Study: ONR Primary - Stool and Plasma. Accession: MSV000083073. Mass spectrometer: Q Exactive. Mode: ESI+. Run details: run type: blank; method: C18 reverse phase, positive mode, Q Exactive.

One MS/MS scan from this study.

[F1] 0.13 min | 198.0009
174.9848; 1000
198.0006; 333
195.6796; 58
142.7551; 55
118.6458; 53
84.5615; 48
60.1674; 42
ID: Likely inorganic or metal-containing ion. A better scan would help confirm this. Confidence 0.78.
